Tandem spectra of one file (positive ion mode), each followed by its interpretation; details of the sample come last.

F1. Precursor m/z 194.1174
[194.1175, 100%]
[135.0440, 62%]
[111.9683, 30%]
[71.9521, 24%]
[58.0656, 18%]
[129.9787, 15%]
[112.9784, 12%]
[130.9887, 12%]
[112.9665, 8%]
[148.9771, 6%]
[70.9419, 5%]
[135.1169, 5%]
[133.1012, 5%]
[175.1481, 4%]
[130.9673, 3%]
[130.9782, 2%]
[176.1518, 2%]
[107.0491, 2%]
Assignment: Peaks explained: 135.1169 C10H15+, 135.0440 C8H7O2+, 133.1012 C10H13+, 58.0656 C3H8N+. Likely formula C11H16NO2 ([M]+, ion C11H16NO2+). RT = 5.2 min

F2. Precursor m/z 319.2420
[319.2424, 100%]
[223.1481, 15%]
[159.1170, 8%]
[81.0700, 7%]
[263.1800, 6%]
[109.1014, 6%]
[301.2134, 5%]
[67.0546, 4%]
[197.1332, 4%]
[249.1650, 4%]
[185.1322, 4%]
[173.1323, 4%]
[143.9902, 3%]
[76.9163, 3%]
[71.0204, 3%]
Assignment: Ion formula probably C24H31+. This scan alone may not settle the call. (p = 0.69). RT = 4.5 min

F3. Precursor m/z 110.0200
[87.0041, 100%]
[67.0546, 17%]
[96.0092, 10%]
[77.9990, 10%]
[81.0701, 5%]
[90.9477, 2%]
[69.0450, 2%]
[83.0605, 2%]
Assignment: Probably not a sample metabolite as such: magnesium adduct ion, MgC2H4N3O+. This scan alone may not settle the call. (p = 0.90). RT = 4.7 min

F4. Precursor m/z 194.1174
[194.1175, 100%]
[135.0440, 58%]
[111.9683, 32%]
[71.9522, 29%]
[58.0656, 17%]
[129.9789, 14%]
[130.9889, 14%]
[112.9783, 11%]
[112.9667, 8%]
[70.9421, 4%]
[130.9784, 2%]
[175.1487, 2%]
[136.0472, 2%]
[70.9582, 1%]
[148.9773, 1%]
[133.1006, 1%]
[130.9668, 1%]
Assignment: Peaks explained: 135.0440 C8H7O2+, 58.0656 C3H8N+. Likely formula C11H16NO2 ([M]+, ion C11H16NO2+). RT = 4.9 min

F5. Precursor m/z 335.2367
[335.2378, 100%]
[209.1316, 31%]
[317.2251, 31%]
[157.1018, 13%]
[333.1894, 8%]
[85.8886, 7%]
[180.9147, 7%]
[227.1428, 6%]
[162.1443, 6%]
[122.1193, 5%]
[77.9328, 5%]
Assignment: Assigned ions: 317.2251 C24H29+, 209.1316 C16H17+, 157.1018 C12H13+. Ion formula probably C24H31O+. (p = 0.80). RT = 4.6 min.
Chance of each structure for C24H30O [M+H]+: C=C1CCC2(C)CC=C3C4C5CC5C5=CC(=O)CCC5(C)C4CCC132 (0.11); CC1=CC2=CC(C)C3=C(CCC45C(=O)CCC4(C)CC=C35)C2(C)CC1 (0.06); other (0.83)

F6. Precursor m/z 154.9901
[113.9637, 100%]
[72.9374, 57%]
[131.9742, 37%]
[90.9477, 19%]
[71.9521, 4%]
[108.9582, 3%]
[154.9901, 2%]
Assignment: Reads as inorganic or metal-containing ion. (p = 0.80). RT = 4.6 min

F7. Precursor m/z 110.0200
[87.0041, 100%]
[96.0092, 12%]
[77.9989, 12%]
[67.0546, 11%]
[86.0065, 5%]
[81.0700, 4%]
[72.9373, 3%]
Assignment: Probably not a sample metabolite as such: magnesium adduct ion, MgC2H4N3O+. This scan alone may not settle the call. (p = 0.90). RT = 4.9 min

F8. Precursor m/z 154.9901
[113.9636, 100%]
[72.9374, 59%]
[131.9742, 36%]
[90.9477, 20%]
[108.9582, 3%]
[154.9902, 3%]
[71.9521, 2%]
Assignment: Reads as inorganic or metal-containing ion. (p = 0.80). RT = 5.1 min

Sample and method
Sample origin: Rattus
Mass spectrometer: Q Exactive
Preparation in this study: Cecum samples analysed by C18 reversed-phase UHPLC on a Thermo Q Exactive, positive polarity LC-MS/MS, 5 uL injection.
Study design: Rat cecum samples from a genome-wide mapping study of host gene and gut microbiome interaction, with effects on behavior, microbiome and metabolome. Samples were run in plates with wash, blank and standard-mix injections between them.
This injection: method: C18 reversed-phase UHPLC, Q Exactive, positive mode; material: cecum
Study: SEED - Rat Cecum
Repository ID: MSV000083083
